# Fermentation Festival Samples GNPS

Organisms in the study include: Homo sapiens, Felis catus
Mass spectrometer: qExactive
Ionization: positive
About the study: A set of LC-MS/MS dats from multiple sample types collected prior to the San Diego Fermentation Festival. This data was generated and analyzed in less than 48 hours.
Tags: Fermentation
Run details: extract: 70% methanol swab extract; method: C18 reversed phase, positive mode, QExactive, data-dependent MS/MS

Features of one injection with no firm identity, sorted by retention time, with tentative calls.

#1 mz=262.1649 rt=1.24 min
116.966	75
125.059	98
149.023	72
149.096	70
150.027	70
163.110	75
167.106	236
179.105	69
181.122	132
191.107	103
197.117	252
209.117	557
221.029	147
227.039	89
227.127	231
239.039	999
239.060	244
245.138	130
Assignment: Unknown.

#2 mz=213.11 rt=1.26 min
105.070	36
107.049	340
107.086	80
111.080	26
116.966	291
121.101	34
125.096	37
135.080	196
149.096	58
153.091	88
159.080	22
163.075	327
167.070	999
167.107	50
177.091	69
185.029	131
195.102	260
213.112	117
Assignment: Fragments with one fitting formula: 135.080 C9H11O+.

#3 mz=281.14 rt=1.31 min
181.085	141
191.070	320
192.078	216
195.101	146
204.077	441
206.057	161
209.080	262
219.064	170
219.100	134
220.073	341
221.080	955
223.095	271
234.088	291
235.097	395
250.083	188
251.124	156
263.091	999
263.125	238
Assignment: Likely calcium adduct ion: CaC12H26O3Na+. (p = 0.53)

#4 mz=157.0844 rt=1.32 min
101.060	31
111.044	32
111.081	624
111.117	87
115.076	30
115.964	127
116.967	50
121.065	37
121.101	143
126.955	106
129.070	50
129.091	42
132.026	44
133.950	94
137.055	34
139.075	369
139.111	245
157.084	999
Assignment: Fragments with one fitting formula: 129.091 C7H13O2+, 111.081 C7H11O+, 111.044 C6H7O2+, 101.060 C5H9O2+.

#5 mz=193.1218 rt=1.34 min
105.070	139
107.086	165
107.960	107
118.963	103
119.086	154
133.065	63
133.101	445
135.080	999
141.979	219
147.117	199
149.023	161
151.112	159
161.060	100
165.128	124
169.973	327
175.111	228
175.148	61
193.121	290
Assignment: Fragments with one fitting formula: 165.128 C11H17O+, 151.112 C10H15O+, 147.117 C11H15+, 135.080 C9H11O+, 133.101 C10H13+, 119.086 C9H11+, 107.086 C8H11+, 105.070 C8H9+.

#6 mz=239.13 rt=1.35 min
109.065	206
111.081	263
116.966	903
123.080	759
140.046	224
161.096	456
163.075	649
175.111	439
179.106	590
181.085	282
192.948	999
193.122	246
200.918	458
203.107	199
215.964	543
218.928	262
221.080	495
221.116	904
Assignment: Unassigned.

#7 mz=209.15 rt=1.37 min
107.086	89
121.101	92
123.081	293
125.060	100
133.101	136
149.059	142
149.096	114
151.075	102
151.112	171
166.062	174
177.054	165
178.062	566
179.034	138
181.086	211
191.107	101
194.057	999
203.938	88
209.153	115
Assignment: No confident match or formula.

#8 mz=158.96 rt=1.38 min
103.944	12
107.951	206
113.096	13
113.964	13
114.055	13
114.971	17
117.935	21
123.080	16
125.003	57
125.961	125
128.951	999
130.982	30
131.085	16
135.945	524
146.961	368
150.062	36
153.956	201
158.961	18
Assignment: Reads as inorganic or metal-containing ion. (p = 0.80)
